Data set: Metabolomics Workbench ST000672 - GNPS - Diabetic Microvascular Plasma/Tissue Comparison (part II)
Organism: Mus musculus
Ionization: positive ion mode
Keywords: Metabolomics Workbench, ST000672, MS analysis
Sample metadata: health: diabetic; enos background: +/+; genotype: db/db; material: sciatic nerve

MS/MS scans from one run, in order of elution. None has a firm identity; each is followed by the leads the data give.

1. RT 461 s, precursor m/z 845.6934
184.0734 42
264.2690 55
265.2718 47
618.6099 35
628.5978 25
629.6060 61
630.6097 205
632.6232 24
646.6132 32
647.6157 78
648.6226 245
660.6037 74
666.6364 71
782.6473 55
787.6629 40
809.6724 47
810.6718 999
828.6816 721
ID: Ion formula probably C48H94NO10+. What was isolated is the M+1 isotope of that ion.

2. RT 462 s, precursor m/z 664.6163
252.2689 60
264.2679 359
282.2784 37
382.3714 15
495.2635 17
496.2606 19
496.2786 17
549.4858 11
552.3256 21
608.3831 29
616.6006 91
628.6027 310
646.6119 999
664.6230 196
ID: A weak lead: Cer 42:2;O3, C42H81NO4, [M+H]+.
Peak assignments: 664.6230: precursor | 646.6119: C42H80NO3+ (H2O lost) | 628.6027: C42H78NO2+ (2 H2O lost) | 616.6006: C41H78NO2+ (CH4O2 lost) | 264.2679: C18H34N+ | 252.2689: C17H34N+

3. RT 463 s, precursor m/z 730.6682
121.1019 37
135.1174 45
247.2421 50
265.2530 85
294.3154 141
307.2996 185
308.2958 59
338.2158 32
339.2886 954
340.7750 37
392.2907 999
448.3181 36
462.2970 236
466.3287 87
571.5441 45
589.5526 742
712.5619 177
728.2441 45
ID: Ranked ion formulas (unconfirmed): C47H88NO4+ (73% of fragment height). Under C47H88NO4+: fragment formulas: 589.5526 C39H73O3+, 571.5441 C39H71O2+, 339.2886 C21H39O3+, 308.2958 C20H38NO+, 307.2996 C21H39O+, 294.3154 C20H40N+, 265.2530 C18H33O+, 247.2421 C18H31+, 135.1174 C10H15+.

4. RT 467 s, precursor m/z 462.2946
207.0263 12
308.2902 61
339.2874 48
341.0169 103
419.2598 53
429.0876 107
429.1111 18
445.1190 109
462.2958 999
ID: Likely siloxane background ion.

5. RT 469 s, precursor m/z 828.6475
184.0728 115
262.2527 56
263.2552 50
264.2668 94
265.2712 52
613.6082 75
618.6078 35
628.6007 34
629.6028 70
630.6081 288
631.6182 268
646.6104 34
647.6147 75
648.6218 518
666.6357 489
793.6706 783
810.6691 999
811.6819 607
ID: Ion formula probably C47H91NO8P+. A better scan would help confirm this.

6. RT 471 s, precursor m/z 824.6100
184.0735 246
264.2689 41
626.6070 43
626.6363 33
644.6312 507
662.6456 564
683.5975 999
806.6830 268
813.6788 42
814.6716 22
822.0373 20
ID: Ion formula probably C47H87NO8P+.
Peak assignments: 683.5975: C45H79O4+ (C2H8NO4P lost) | 662.6456: C43H84NO3+ (C4H3O5P lost) | 644.6312: C43H82NO2+ (C4H5O6P lost) | 626.6070: C39H80NO4+ (C8H7O4P lost) | 264.2689: C18H34N+ | 184.0735: C5H15NO4P+

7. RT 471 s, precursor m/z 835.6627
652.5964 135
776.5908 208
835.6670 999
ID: Ion C47H93N2NaO6P+, likely [M+Na]+ of C47H93N2O6P; structure open.
Peak assignments: 835.6670: precursor | 776.5908: C44H84NNaO6P+ (C3H9N lost)

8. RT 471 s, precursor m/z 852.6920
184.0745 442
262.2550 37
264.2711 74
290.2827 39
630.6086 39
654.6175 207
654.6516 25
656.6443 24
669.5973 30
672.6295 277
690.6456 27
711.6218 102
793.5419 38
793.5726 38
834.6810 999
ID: Neutral losses: H2O to 834.6810, C6H12O6 to 672.6295.
